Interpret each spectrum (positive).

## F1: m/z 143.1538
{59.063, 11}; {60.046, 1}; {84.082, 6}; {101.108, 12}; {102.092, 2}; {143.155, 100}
C8H19N2+; most likely C8H18N2 as [M+H]+. No structure assigned. Eluted at 4.5 min.

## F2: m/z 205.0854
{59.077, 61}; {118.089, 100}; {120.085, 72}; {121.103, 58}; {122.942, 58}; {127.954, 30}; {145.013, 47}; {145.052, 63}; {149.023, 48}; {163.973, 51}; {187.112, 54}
Ion formula probably C12H13O3+. The call may need more than this one scan. Eluted at 4.5 min.

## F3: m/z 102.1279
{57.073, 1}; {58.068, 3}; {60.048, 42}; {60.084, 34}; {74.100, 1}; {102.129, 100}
Ion formula probably C6H16N+. Eluted at 4.5 min.

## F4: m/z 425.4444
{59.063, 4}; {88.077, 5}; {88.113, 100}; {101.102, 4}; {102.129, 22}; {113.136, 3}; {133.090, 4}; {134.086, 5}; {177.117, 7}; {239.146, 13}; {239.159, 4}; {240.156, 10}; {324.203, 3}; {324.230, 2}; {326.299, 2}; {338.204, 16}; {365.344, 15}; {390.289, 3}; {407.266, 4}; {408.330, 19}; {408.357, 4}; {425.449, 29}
Fragments with one fitting formula: 102.129 C6H16N+, 88.113 C5H14N+. Eluted at 4.5 min.

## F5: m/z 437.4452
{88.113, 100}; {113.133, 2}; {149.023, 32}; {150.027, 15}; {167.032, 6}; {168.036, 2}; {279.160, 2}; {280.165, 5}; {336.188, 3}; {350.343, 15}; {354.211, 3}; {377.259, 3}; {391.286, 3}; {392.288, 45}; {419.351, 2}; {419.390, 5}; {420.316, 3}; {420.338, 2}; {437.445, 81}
Ion formula probably C28H57N2O+. This scan alone may not settle the call. Eluted at 4.3 min.

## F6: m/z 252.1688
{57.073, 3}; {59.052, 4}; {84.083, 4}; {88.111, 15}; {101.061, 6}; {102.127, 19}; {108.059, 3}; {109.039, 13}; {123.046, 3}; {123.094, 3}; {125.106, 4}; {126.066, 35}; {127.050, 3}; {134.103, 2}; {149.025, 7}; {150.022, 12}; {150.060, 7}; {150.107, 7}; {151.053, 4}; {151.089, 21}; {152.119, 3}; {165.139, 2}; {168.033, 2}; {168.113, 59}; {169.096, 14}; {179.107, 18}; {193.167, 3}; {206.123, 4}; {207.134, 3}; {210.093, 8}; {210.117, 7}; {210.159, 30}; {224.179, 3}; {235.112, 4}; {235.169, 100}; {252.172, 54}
Precursor loses C2H2O to 210.159. Fragments with one fitting formula: 168.113 C8H14N3O+, 109.039 C5H5N2O+. Eluted at 3.8 min.

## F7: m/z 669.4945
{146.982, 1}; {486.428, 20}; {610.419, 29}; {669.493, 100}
Ion formula probably C35H71N2NaO6P+. Eluted at 4.3 min.

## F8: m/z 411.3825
{57.072, 2}; {67.056, 7}; {81.070, 3} [C6H9+]; {88.112, 7}; {109.101, 72} [C8H13+]; {127.112, 14} [C8H15O+]; {151.026, 1}; {267.265, 4}; {324.327, 2}; {351.255, 2}; {393.372, 17} [C26H49O2+]; {394.293, 4}; {411.384, 100} [C26H51O3+ (precursor)]
Ion formula probably C26H51O3+. This scan alone may not settle the call. (p = 0.73). Eluted at 4.5 min.

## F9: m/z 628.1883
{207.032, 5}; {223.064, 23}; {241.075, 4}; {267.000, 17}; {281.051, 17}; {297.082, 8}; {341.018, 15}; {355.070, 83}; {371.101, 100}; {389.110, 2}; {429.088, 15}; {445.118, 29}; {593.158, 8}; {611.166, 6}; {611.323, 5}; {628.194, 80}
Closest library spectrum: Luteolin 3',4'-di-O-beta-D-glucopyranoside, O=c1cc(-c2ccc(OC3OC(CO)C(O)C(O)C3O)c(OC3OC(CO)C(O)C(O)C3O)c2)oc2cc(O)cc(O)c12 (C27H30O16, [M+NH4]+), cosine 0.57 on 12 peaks; too weak to name it. Eluted at 3.9 min.

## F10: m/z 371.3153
{55.058, 3}; {57.073, 5}; {59.064, 10}; {71.088, 7}; {83.050, 4} [C5H7O+]; {88.113, 4}; {101.061, 19}; {102.128, 2}; {111.045, 30} [C6H7O2+]; {129.055, 88} [C6H9O3+]; {147.066, 23} [C6H11O4+]; {241.178, 18}; {259.189, 23}; {284.155, 2}; {288.095, 2}; {312.158, 3}; {336.334, 2}; {353.245, 3}; {354.312, 2}; {354.344, 6}; {371.314, 100} [C22H43O4+ (precursor)]
Ion formula C22H43O4+; adduct and structure open. This scan alone may not settle the call. (p = 0.90). Eluted at 4.2 min.

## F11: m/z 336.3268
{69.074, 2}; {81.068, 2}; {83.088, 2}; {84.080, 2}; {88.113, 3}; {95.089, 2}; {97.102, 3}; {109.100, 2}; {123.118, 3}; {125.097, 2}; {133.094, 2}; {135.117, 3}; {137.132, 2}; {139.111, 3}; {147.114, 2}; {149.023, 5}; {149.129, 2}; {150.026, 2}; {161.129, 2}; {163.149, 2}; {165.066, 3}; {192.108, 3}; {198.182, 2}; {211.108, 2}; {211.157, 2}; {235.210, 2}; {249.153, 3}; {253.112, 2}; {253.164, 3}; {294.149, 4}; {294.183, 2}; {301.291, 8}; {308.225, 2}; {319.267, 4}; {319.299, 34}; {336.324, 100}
Precursor loses H2O + NH3 to 301.291. Tentative formulas, best first: C22H42NO+, score 0.86. The first would be C22H41NO as [M+H]+. If C22H42NO+: assigned ions: 319.299 C22H39O+, 301.291 C22H37+, 163.149 C12H19+, 139.111 C9H15O+, 137.132 C10H17+, 135.117 C10H15+, 125.097 C8H13O+, 123.118 C9H15+, 97.102 C7H13+, 88.113 C5H14N+. Eluted at 3.8 min.

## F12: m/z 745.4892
{163.112, 5} [C11H15O+]; {203.143, 3}; {219.174, 100} [C15H23O+]; {672.400, 4}; {728.461, 18} [C44H62N3O6+]; {745.488, 84} [C44H65N4O6+ (precursor)]
Tentatively CC(C)(C)c1cc(Cn2c(=O)n(Cc3cc(C(C)(C)C)c(O)c(C(C)(C)C)c3)c(=O)n(Cc3cc(C(C)(C)C)c(O)c(C(C)(C)C)c3)c2=O)ccc1O (C44H61N3O6, [M+NH4]+). Likely class: Benzene and substituted derivatives. (p = 0.67). Eluted at 4.2 min.
Ranked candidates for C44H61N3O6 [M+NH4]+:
0.67 CC(C)(C)c1cc(Cn2c(=O)n(Cc3cc(C(C)(C)C)c(O)c(C(C)(C)C)c3)c(=O)n(Cc3cc(C(C)(C)C)c(O)c(C(C)(C)C)c3)c2=O)ccc1O
0.33 something else

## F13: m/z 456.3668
{83.086, 2}; {88.114, 10}; {97.102, 2}; {102.129, 5}; {109.103, 2}; {121.100, 3}; {127.079, 2}; {151.077, 2}; {279.231, 12} [C18H31O2+]; {281.250, 5}; {284.170, 3}; {297.240, 4}; {299.263, 3}; {315.304, 11}; {317.321, 5} [C23H41+]; {333.317, 26} [C23H41O+]; {335.331, 5} [C23H43O+]; {344.937, 3}; {351.325, 39} [C23H43O2+]; {355.237, 2}; {356.976, 2}; {361.313, 11} [C24H41O2+]; {369.218, 3}; {377.344, 2}; {379.320, 4} [C24H43O3+]; {395.353, 7} [C25H47O3+]; {396.289, 10} [C23H40O5+•]; {403.355, 3}; {407.356, 4}; {414.269, 9}; {415.273, 69}; {421.333, 7} [C26H45O4+]; {421.368, 7}; {421.403, 3}; {439.342, 100} [C26H47O5+]; {456.368, 71} [C26H50NO5+ (precursor)]
C26H50NO5+; most likely C26H46O5 as [M+NH4]+. No structure assigned. (p = 0.88). Eluted at 4.0 min.
Ranked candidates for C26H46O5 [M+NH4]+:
0.23 CCCCCCCCCCCCCCCCCC=C1CC(CO)(COC(C)=O)OC1=O
0.77 something else

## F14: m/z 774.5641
{184.073, 22} [C5H15NO4P+]; {756.552, 84} [C42H79NO8P+]; {774.562, 100} [C42H81NO9P+ (precursor)]
Probably PC 34:2;O, C42H80NO9P, as [M+H]+. (p = 0.75). Eluted at 4.3 min.

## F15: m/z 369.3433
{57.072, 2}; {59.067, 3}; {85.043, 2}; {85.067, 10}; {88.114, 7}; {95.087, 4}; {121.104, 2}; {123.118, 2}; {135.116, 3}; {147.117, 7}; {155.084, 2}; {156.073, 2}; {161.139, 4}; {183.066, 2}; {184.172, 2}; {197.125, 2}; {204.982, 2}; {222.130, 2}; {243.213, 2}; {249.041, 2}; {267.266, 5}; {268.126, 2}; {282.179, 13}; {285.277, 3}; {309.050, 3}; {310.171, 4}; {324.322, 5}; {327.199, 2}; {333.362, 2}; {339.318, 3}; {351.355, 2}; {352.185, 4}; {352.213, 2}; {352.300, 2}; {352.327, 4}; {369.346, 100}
Precursor loses CH3NO to 324.322. Fragments with one fitting formula: 161.139 C6H17N4O+, 147.117 C11H15+. Eluted at 3.9 min.

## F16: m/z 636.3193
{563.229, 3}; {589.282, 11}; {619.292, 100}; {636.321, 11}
Tentative formulas, best first: C36H46NO9+, score 0.15. Eluted at 4.2 min.

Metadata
Species: Homo sapiens
Sample metadata: treatment: rest; clinical group: healthy control; material: plasma; method: reversed-phase LC-MS, positive mode, QTOF
Dataset: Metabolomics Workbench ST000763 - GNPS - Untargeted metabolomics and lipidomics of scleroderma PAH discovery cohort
